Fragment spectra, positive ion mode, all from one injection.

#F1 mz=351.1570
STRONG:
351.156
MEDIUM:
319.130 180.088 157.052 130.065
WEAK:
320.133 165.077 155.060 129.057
Mass differences fit CH4O to 319.130. By mass alone: 130.065 C9H8N+. No formula scored well. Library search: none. Elutes at 5.1 min.

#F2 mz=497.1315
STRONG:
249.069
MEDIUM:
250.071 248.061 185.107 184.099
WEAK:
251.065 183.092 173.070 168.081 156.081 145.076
Ion C24H25N4O4S2+, likely [2M+H]+ of C12H12N2O2S; structure open. This ion alone may not settle the call. (p = 0.72). Elutes at 5.1 min.
Peak formulas, by exact mass: m/z 185.107 C12H13N2+; m/z 173.070 C10H9N2O+; m/z 156.081 C11H10N+; m/z 145.076 C9H9N2+

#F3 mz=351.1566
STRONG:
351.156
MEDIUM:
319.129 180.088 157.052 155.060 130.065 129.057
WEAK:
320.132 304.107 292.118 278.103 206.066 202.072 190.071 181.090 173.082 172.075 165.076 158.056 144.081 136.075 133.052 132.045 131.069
Mass differences fit CH4O to 319.129. By mass alone: 144.081 C10H10N+, 130.065 C9H8N+. No formula scored well. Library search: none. Elutes at 5.1 min.

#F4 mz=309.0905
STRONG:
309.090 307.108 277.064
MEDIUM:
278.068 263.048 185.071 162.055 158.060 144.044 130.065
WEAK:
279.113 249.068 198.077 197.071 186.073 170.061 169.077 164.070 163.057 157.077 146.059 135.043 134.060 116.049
Probably not a sample metabolite as such: calcium adduct ion, CaC13H19NO5+. (p = 0.54). Elutes at 5.2 min.

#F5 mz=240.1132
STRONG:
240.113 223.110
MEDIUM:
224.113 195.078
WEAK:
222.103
Ion C14H14N3O+, likely [M+H]+ of C14H13N3O; structure open. (p = 0.86). Elutes at 5.2 min.
Peak formulas, by exact mass: m/z 240.113 C14H14N3O+ (precursor); m/z 222.103 C14H12N3+ loss of H2O

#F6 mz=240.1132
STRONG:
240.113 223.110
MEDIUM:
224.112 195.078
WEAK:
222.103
Ion C14H14N3O+, likely [M+H]+ of C14H13N3O; structure open. (p = 0.86). Elutes at 5.2 min.
Peak formulas, by exact mass: m/z 240.113 C14H14N3O+ (precursor); m/z 222.103 C14H12N3+ loss of H2O

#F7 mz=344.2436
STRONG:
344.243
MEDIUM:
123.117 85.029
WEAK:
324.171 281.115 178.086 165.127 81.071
Best ion formula, uncertain: C18H34NO5+. Likely class: Fatty Acyls. (p = 0.81). Elutes at 5.5 min.
Peak formulas, by exact mass: m/z 344.243 C18H34NO5+ (precursor); m/z 178.086 C10H12NO2+ loss of C8H22O3; m/z 165.127 C11H17O+ loss of C7H17NO4; m/z 85.029 C4H5O2+; m/z 81.071 C6H9+

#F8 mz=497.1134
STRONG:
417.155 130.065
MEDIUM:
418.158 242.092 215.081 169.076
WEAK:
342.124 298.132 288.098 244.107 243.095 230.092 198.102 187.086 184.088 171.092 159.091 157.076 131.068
Mass differences fit SO3 to 417.155. By mass alone: 130.065 C9H8N+. No formula scored well. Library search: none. Elutes at 5.7 min.

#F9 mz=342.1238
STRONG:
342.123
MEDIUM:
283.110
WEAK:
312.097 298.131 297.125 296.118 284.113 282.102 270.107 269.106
Best ion formula, uncertain: C21H16N3O2+. (p = 0.60). Elutes at 6.1 min.
Peak formulas, by exact mass: m/z 342.123 C21H16N3O2+ (precursor); m/z 298.131 C20H16N3+ loss of CO2; m/z 296.118 C20H14N3+ loss of CH2O2; m/z 282.102 C19H12N3+ loss of C2H4O2; m/z 269.106 C19H13N2+ loss of C2H3NO2

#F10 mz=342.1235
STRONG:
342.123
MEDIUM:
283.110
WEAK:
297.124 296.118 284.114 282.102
Best ion formula, uncertain: C21H16N3O2+. (p = 0.60). Elutes at 6.1 min.
Peak formulas, by exact mass: m/z 342.123 C21H16N3O2+ (precursor); m/z 296.118 C20H14N3+ loss of CH2O2; m/z 282.102 C19H12N3+ loss of C2H4O2

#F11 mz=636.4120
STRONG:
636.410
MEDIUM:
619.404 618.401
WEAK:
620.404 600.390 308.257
Ion C35H58NO9+, likely [M+H]+ of C35H57NO9; structure open. (p = 0.82). Elutes at 6.9 min.
Peak formulas, by exact mass: m/z 636.410 C35H58NO9+ (precursor); m/z 618.401 C35H56NO8+ loss of H2O; m/z 600.390 C35H54NO7+ loss of 2 H2O; m/z 308.257 C19H34NO2+

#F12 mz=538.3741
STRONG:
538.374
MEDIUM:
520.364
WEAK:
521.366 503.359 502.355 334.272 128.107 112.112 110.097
Best ion formula, uncertain: C30H52NO7+. (p = 0.69). Elutes at 7.0 min.
Peak formulas, by exact mass: m/z 538.374 C30H52NO7+ (precursor); m/z 520.364 C30H50NO6+ loss of H2O; m/z 502.355 C30H48NO5+ loss of 2 H2O; m/z 334.272 C21H36NO2+; m/z 128.107 C7H14NO+; m/z 112.112 C7H14N+; m/z 110.097 C7H12N+

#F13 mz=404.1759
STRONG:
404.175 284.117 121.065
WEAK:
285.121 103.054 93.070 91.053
By mass alone: 93.070 C7H9+. Formula candidates: C18H30NO7S+ 0.09. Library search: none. Elutes at 7.0 min.

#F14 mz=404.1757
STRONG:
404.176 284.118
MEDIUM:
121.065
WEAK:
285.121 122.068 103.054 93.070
By mass alone: 103.054 C8H7+, 93.070 C7H9+. No formula scored well. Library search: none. Elutes at 7.1 min.

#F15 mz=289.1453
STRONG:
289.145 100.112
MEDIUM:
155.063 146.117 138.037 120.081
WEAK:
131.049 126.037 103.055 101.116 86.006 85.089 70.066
By mass alone: 120.081 C8H10N+, 103.055 C8H7+, 70.066 C4H8N+. No formula scored well. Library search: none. Elutes at 7.1 min.

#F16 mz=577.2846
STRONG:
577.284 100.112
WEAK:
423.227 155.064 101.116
Ion C32H41N4O4S+, likely [M+H]+ of C32H40N4O4S; structure open. (p = 0.76). Elutes at 7.1 min.
Peak formulas, by exact mass: m/z 577.284 C32H41N4O4S+ (precursor); m/z 423.227 C25H31N2O4+ loss of C7H10N2S; m/z 155.064 C7H11N2S+; m/z 100.112 C6H14N+
Possible structures for C32H40N4O4S [M+H]+ (probability): 0.14 CC(C)C(C(=O)OC(Cc1ccccc1)C(=O)NC(Cc1ccccc1)C(=O)N1CCCC1c1nccs1)N(C)C (in silico); 0.86 none of these

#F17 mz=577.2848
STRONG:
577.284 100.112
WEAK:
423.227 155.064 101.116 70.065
Ion C32H41N4O4S+, likely [M+H]+ of C32H40N4O4S; structure open. (p = 0.76). Elutes at 7.1 min.
Peak formulas, by exact mass: m/z 577.284 C32H41N4O4S+ (precursor); m/z 155.064 C7H11N2S+; m/z 100.112 C6H14N+; m/z 70.065 C4H8N+
Possible structures for C32H40N4O4S [M+H]+ (probability): 0.14 CC(C)C(C(=O)OC(Cc1ccccc1)C(=O)NC(Cc1ccccc1)C(=O)N1CCCC1c1nccs1)N(C)C (in silico); 0.86 none of these

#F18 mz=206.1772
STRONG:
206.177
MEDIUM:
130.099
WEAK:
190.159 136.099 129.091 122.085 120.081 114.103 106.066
No formula scored well. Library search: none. Elutes at 7.2 min.

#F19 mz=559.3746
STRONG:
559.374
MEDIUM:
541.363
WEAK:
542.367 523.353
Best ion formula, uncertain: C32H51N2O6+. (p = 0.57). Elutes at 7.2 min.
Peak formulas, by exact mass: m/z 559.374 C32H51N2O6+ (precursor); m/z 541.363 C32H49N2O5+ loss of H2O; m/z 523.353 C32H47N2O4+ loss of 2 H2O
Possible structures for C32H50N2O6 [M+H]+ (probability): 0.12 CC1CC(C)CC(C)C(O)C(C#N)=CC=CCC(C2CCCC2C(=O)N2CCOCC2)OC(=O)CC(O)C(C)C1; 0.04 CC1(C)CC(C(CC(=O)O)NC(=O)CON=C2C=C3CCC4C(CCC5(C)C4CCC5(C)O)C3(C)CC2)CCO1; 0.84 none of these

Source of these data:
Sample origin: Tethya (sponge)
Study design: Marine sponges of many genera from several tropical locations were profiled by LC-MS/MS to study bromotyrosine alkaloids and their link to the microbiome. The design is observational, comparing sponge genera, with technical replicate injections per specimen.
Extract: dichloromethane-methanol (1:1)
Material: frozen sponge tissue
Setting: Solomon Islands
Method: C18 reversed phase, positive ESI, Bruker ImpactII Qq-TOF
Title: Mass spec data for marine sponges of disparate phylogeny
Keywords: Marine sponge, Natural products
